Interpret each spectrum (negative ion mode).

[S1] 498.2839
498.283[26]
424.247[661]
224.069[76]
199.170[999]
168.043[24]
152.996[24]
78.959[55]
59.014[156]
The ion is C22H45NO9P-. Class: Glycerophospholipids. Estimated probability 0.96. CE 27.5.
Peak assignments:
498.283 = C22H45NO9P- precursor
424.247 = C19H39NO7P- (loss of C3H6O2)
224.069 = C7H15NO5P-
199.170 = C12H23O2-
78.959 = O3P-
59.014 = C2H3O2-

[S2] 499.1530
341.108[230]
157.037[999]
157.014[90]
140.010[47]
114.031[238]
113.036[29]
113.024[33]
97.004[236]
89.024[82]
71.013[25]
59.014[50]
Small ions: 89.024 C3H5O3-. Ranked ion formulas (unconfirmed): C16H27N4O14- 0.12. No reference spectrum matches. CE 27.5.

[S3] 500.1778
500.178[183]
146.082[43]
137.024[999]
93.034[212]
Ion formula probably C22H30NO12-. Estimated probability 0.52. CE 27.5.
Peak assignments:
500.178 = C22H30NO12- precursor
146.082 = C6H12NO3-
137.024 = C7H5O3-
93.034 = C6H5O-

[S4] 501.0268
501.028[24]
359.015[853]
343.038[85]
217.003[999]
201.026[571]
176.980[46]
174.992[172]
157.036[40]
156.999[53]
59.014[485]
Small ions: 59.014 C2H3O2-. Ranked ion formulas (unconfirmed): C18H17N2O11S2- 0.21. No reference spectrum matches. CE 27.5.

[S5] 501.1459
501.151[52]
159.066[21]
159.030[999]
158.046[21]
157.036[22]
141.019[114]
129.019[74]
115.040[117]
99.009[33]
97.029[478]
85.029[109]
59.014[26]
Ion formula probably C18H29O16-. Estimated probability 0.62. CE 27.5.
Peak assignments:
501.151 = C18H29O16- precursor
159.030 = C6H7O5-
141.019 = C6H5O4-
129.019 = C5H5O4-
115.040 = C5H7O3-
97.029 = C5H5O2-
85.029 = C4H5O2-

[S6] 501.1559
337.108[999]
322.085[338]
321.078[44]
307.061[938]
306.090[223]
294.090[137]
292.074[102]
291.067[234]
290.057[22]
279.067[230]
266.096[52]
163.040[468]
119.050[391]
Ion formula probably C29H25O8-. Estimated probability 0.80. CE 27.5.
Peak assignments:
337.108 = C20H17O5-
322.085 = C19H14O5-•
321.078 = C19H13O5-
307.061 = C18H11O5-
306.090 = C19H14O4-•
294.090 = C18H14O4-•
292.074 = C18H12O4-•
291.067 = C18H11O4-
279.067 = C17H11O4-
163.040 = C9H7O3-
119.050 = C8H7O-

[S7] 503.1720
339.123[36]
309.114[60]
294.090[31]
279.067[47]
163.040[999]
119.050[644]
Ranked ion formulas (unconfirmed): C29H27O8- 0.38. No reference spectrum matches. CE 27.5.

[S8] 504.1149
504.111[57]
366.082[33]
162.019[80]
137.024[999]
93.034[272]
Ion formula probably C23H22NO12-. Estimated probability 0.52. CE 27.5.
Peak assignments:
504.111 = C23H22NO12- precursor
137.024 = C7H5O3-
93.034 = C6H5O-

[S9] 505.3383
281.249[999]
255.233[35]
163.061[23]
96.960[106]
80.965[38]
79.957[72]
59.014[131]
Ranked ion formulas (unconfirmed): C26H49O9- 0.63; C27H45N4O5- 0.09. If C26H49O9-: fragments: 281.249 C18H33O2-, 59.014 C2H3O2-. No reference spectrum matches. CE 27.5.

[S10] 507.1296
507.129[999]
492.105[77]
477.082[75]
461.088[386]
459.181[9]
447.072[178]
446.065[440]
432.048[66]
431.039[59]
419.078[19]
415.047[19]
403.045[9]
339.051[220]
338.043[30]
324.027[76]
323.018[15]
Ion C27H23O10-, likely [M-H]- of C27H24O10; structure open. Estimated probability 0.71. CE 27.5.
Peak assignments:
507.129 = C27H23O10- precursor
492.105 = C26H20O10-•
477.082 = C25H17O10- (loss of C2H6)
461.088 = C25H17O9- (loss of C2H6O)
447.072 = C24H15O9- (loss of C3H8O)
446.065 = C24H14O9-•
432.048 = C23H12O9-•
419.078 = C23H15O8- (loss of C4H8O2)
339.051 = C18H11O7-

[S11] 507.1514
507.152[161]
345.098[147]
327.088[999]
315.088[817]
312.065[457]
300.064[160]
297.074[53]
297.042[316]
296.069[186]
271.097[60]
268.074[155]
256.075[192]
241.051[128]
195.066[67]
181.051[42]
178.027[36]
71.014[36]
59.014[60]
Tentatively Pomegralignan, COc1cc(C2Oc3c(OC)cc(C(=O)OC4OC(CO)C(O)C(O)C4O)cc3C2CO)ccc1O or a related isomer (C24H28O12, [M-H]-). Estimated probability 0.52. CE 27.5.
Peak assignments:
507.152 = C24H27O12- precursor
345.098 = C18H17O7-
327.088 = C18H15O6-
315.088 = C17H15O6-
312.065 = C17H12O6-•
300.064 = C16H12O6-•
297.042 = C16H9O6-
296.069 = C17H12O5-•
271.097 = C16H15O4-
268.074 = C16H12O4-•
256.075 = C15H12O4-•
241.051 = C14H9O4-
195.066 = C10H11O4-
181.051 = C9H9O4-
59.014 = C2H3O2-

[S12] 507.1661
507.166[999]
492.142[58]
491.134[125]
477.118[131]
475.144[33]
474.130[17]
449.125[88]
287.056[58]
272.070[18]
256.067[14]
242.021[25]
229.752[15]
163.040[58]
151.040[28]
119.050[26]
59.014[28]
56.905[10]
Ion C28H27O9-, likely [M-H]- of C28H28O9; structure open. Estimated probability 0.76. CE 27.5.
Peak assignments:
507.166 = C28H27O9- precursor
492.142 = C27H24O9-•
491.134 = C27H23O9- (loss of CH4)
477.118 = C26H21O9- (loss of C2H6)
474.130 = C27H22O8-•
449.125 = C25H21O8- (loss of C3H6O)
287.056 = C15H11O6-
272.070 = C15H12O5-•
163.040 = C9H7O3-
151.040 = C8H7O3-
119.050 = C8H7O-
59.014 = C2H3O2-

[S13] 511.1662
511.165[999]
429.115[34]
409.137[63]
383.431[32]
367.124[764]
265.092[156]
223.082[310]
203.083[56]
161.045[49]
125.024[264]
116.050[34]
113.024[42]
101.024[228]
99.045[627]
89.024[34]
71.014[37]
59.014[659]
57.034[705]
Ion formula probably C20H31O15-. Estimated probability 0.82. CE 27.5.
Peak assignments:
511.165 = C20H31O15- precursor
367.124 = C14H23O11-
265.092 = C10H17O8-
223.082 = C8H15O7-
161.045 = C6H9O5-
125.024 = C6H5O3-
113.024 = C5H5O3-
101.024 = C4H5O3-
99.045 = C5H7O2-
89.024 = C3H5O3-
71.014 = C3H3O2-
59.014 = C2H3O2-
57.034 = C3H5O-
Chance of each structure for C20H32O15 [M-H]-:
CC1OC(OCC2C(O)C(CO)OC(O)C2COC2OC(C(=O)O)=CC(O)C2O)C(O)C(O)C1O, p=0.13
other, p=0.87

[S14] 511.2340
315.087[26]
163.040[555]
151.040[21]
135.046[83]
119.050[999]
Ion formula probably C29H35O8-. Estimated probability 0.70. CE 27.5.
Peak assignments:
163.040 = C9H7O3-
135.046 = C8H7O2-
119.050 = C8H7O-

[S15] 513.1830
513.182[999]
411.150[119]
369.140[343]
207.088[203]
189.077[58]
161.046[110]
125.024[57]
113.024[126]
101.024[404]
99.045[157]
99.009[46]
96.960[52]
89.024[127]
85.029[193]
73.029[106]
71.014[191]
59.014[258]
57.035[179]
Ion C20H33O15-, likely [M-H]- of C20H34O15; structure open. Estimated probability 0.82. CE 27.5.
Peak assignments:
513.182 = C20H33O15- precursor
411.150 = C16H27O12-
369.140 = C14H25O11-
207.088 = C8H15O6-
189.077 = C8H13O5-
161.046 = C6H9O5-
125.024 = C6H5O3-
113.024 = C5H5O3-
101.024 = C4H5O3-
99.045 = C5H7O2-
99.009 = C4H3O3-
89.024 = C3H5O3-
85.029 = C4H5O2-
73.029 = C3H5O2-
71.014 = C3H3O2-
59.014 = C2H3O2-
57.035 = C3H5O-
Chance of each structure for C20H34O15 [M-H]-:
COC1C(O)C(C)OC(C)C1OC1OC(COC2OC(C(=O)O)C(O)C(O)C2O)C(O)C(O)C1O, p=0.08
COC1OC(CO)C(OC2OC(CO)C(OC3OC(C=O)C(O)C(O)C3C)C(O)C2O)C(O)C1O, p=0.04
other, p=0.88

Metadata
Source given for the study: Oryza sativa
Instrument: Q Exactive
Data set: Reference metabolome of Oryza sativa, several tissues, redundant spectra removed
